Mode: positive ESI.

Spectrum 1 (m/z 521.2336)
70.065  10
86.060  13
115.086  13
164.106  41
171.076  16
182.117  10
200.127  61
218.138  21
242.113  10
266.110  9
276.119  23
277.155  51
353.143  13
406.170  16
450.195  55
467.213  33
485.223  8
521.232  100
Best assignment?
Small ions: 115.086 C5H11N2O+, 86.060 C4H8NO+, 70.065 C4H8N+. Often a marker: 70.065 (proline immonium); isomers are possible. Elutes at 1.7 min.

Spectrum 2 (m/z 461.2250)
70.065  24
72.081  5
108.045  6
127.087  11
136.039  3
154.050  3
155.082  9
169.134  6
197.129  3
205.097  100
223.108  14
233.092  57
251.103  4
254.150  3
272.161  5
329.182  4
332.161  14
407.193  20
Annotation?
Precursor loses 3 H2O to 407.193. Small ions: 169.134 C9H17N2O+, 155.082 C7H11N2O2+, 127.087 C6H11N2O+, 108.045 C6H6NO+, 70.065 C4H8N+. Often a marker: 70.065 (proline immonium); isomers are possible. Elutes at 1.7 min.

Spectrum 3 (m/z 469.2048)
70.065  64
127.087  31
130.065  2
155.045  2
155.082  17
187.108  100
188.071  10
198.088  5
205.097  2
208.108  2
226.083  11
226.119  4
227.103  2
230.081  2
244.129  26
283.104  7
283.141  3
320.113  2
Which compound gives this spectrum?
Tentative composition C19H29N6O8+. Confidence 0.51. Elutes at 1.7 min.
Peak assignments: m/z 70.065 C4H8N+; m/z 127.087 C6H11N2O+; m/z 155.082 C7H11N2O2+; m/z 187.108 C8H15N2O3+; m/z 188.071 C11H10NO2+; m/z 198.088 C8H12N3O3+; m/z 226.083 C9H12N3O4+; m/z 226.119 C10H16N3O3+; m/z 244.129 C10H18N3O4+; m/z 283.104 C11H15N4O5+

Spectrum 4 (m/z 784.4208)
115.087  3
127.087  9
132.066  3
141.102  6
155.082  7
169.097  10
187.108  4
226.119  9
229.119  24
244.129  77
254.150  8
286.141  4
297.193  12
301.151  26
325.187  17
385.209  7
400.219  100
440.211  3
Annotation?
Small ions: 169.097 C8H13N2O2+, 155.082 C7H11N2O2+, 141.102 C7H13N2O+, 127.087 C6H11N2O+. Elutes at 1.7 min.

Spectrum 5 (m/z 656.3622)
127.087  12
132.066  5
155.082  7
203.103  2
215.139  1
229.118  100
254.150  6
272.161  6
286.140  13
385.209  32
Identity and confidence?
Small ions: 155.082 C7H11N2O2+, 132.066 C5H10NO3+, 127.087 C6H11N2O+. Elutes at 1.7 min.

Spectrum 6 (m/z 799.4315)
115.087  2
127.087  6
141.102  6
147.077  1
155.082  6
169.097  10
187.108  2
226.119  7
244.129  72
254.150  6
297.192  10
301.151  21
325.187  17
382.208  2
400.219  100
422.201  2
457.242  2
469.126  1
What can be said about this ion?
Ion C34H59N10O12+, likely [2M+H]+ of C17H29N5O6; structure open. This ion alone may not settle the call. Confidence 0.81. Elutes at 1.7 min.
Peak assignments: m/z 127.087 C6H11N2O+; m/z 141.102 C7H13N2O+; m/z 155.082 C7H11N2O2+; m/z 169.097 C8H13N2O2+; m/z 226.119 C10H16N3O3+; m/z 244.129 C10H18N3O4+; m/z 254.150 C12H20N3O3+; m/z 297.192 C14H25N4O3+

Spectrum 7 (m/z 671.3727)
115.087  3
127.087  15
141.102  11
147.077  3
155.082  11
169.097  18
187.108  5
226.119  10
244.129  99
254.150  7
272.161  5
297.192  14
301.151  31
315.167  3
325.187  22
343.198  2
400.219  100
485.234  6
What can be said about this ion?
Formula candidates: C29H51N8O10+ (score 0.10, explains 100%). Small ions: 169.097 C8H13N2O2+, 155.082 C7H11N2O2+, 141.102 C7H13N2O+, 127.087 C6H11N2O+. Elutes at 1.7 min.

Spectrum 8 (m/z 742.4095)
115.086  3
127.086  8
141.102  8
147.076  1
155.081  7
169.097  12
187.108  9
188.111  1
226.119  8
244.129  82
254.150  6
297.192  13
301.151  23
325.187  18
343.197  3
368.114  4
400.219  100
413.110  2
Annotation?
Formula candidates: C31H60N5O15+ (score 0.15, explains 92%). Small ions: 169.097 C8H13N2O2+, 155.081 C7H11N2O2+, 141.102 C7H13N2O+, 127.086 C6H11N2O+. Elutes at 1.7 min.

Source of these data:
Species: Burkholderia
Instrument: Orbitrap ID-X
Extract: butanol
Method: Orbitrap ID-X LC-MS/MS
Medium: 2S4G
Data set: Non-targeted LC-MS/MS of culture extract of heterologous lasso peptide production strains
